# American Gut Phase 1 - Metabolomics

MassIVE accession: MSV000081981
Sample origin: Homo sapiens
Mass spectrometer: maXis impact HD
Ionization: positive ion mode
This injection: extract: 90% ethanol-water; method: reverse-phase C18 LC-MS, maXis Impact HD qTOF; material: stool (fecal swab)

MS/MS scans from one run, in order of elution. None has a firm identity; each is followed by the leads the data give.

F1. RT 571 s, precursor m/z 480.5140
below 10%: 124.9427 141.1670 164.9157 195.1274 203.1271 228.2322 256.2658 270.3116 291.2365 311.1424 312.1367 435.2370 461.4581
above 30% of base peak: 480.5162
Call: Ion formula probably C32H66NO+. This scan alone may not settle the call.

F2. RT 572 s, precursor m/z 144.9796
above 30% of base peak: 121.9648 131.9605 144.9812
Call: Likely inorganic or metal-containing ion. Estimated probability 0.80.

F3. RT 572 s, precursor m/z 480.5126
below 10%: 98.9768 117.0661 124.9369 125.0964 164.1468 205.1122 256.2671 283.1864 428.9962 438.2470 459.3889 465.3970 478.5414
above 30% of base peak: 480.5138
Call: Ion formula probably C32H66NO+. This scan alone may not settle the call.

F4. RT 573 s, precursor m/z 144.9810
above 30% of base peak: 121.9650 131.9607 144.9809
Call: Likely inorganic or metal-containing ion. Estimated probability 0.80.

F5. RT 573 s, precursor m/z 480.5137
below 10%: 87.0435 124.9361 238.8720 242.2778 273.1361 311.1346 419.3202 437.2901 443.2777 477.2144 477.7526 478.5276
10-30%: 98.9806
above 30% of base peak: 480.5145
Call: Ion formula probably C32H66NO+. This scan alone may not settle the call.

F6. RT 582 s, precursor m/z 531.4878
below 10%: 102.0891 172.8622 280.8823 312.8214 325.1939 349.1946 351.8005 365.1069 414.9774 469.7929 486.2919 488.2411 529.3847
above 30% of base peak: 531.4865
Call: Ion formula probably C32H64N2NaO2+. This ion alone may not settle the call.

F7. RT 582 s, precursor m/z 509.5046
below 10%: 158.1279 176.0386 255.2479 299.2946 [C19H39O2+] 311.3162 507.3285
10-30%: 253.2636 [C16H33N2+] 271.2743 [C16H35N2O+] 281.2929 [C18H37N2+] 283.2798 310.3053
above 30% of base peak: 254.2472 [C16H32NO+] 282.2813 509.5021 [C32H65N2O2+ (precursor)]
Call: Ion formula probably C32H65N2O2+. Estimated probability 0.58.

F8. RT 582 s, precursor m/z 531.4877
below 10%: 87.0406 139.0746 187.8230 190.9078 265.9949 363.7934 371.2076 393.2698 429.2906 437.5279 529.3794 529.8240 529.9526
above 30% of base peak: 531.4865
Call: Ion formula probably C32H64N2NaO2+. This ion alone may not settle the call.

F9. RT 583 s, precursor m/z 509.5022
below 10%: 101.0705 [C4H9N2O+] 225.1941 254.2225 281.2908 300.3031 327.3427
10-30%: 226.2158 [C14H28NO+] 253.2670 255.2507 283.2846 310.3121
above 30% of base peak: 254.2484 [C16H32NO+] 282.2776 [C18H36NO+] 509.5022 [C32H65N2O2+ (precursor)]
Call: Ion formula probably C32H65N2O2+. This scan alone may not settle the call. Estimated probability 0.77.
Structure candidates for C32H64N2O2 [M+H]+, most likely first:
  N-[2-(tetradecanoylamino)ethyl]hexadecanamide, CCCCCCCCCCCCCCCC(=O)NCCNC(=O)CCCCCCCCCCCCC (0.11)
  N-[4-(tetradecanoylamino)butyl]tetradecanamide, CCCCCCCCCCCCCC(=O)NCCCCNC(=O)CCCCCCCCCCCCC (0.03)
  not listed (0.86)

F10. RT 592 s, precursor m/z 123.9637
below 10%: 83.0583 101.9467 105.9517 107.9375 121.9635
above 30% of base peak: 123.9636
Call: Likely inorganic or metal-containing ion. Estimated probability 0.65.

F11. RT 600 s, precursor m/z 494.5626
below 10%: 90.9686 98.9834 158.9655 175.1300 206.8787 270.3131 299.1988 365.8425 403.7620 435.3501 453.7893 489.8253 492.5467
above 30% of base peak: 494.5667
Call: Ion formula probably C34H72N+. This scan alone may not settle the call.

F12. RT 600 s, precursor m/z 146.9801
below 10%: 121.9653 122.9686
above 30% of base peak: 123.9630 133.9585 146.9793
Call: Likely inorganic or metal-containing ion. Estimated probability 0.80.

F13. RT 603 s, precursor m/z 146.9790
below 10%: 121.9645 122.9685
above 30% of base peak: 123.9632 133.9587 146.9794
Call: Likely inorganic or metal-containing ion. Estimated probability 0.80.

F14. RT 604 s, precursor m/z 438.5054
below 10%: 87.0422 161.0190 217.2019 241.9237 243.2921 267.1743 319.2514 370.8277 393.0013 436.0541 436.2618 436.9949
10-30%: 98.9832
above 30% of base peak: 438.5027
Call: Likely inorganic or metal-containing ion. This scan alone may not settle the call. Estimated probability 0.72.

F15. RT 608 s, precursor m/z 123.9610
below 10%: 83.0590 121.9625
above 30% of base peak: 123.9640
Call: Likely inorganic or metal-containing ion. This scan alone may not settle the call. Estimated probability 0.52.

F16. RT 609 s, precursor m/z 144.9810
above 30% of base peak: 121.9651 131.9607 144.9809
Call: Likely inorganic or metal-containing ion. Estimated probability 0.80.

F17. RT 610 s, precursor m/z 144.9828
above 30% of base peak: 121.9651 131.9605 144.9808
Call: Likely inorganic or metal-containing ion. Estimated probability 0.80.

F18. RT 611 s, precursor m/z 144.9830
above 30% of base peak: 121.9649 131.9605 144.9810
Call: Ion formula probably C5H2N2NaS+. This scan alone may not settle the call. Much of the strong signal is not assigned to this ion.

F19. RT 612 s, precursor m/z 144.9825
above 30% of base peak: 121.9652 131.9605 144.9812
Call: Likely inorganic or metal-containing ion. Estimated probability 0.80.

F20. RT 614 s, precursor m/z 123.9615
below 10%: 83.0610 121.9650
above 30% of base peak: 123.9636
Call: Likely inorganic or metal-containing ion. This scan alone may not settle the call. Estimated probability 0.71.

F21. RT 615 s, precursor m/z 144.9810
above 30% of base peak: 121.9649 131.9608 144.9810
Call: Likely inorganic or metal-containing ion. Estimated probability 0.80.

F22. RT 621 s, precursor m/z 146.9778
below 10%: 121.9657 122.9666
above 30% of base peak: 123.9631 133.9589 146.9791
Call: Likely inorganic or metal-containing ion. Estimated probability 0.80.

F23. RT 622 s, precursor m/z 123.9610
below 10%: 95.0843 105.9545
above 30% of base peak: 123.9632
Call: Likely inorganic or metal-containing ion. This scan alone may not settle the call. Estimated probability 0.63.

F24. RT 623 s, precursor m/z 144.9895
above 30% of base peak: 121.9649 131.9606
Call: Likely inorganic or metal-containing ion. Estimated probability 0.80.

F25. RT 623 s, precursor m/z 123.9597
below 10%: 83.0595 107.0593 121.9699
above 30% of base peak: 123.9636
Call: Likely inorganic or metal-containing ion. This scan alone may not settle the call. Estimated probability 0.66.

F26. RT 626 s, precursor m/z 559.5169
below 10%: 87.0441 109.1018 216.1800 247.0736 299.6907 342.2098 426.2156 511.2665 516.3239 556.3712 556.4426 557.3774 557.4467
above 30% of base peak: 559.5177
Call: The ion is C34H68N2NaO2+. This ion alone may not settle the call.

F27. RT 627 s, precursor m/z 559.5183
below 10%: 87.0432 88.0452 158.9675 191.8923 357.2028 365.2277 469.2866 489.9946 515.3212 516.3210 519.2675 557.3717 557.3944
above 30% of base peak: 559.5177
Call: The ion is C34H68N2NaO2+. This ion alone may not settle the call.

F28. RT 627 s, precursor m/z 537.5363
below 10%: 287.1392 298.2958 300.3196 310.3101 311.3036 519.5226
10-30%: 281.2949 [C18H37N2+] 283.2827
above 30% of base peak: 282.2787 [C18H36NO+] 299.3057 [C18H39N2O+] 537.5356 [C34H69N2O2+ (precursor)]
Call: [M+H]+ of C34H68N2O2; a weak lead is N-[2-(hexadecanoylamino)ethyl]hexadecanamide, CCCCCCCCCCCCCCCC(=O)NCCNC(=O)CCCCCCCCCCCCCCC or something close to it. Likely class: Fatty Acyls. Estimated probability 0.65.
Structure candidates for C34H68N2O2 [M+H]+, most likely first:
  N-[2-(hexadecanoylamino)ethyl]hexadecanamide, CCCCCCCCCCCCCCCC(=O)NCCNC(=O)CCCCCCCCCCCCCCC (0.65)
  not listed (0.35)

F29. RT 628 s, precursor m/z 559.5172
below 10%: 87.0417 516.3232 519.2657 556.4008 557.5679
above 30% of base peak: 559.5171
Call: Ion formula probably C34H68N2NaO2+. This ion alone may not settle the call.
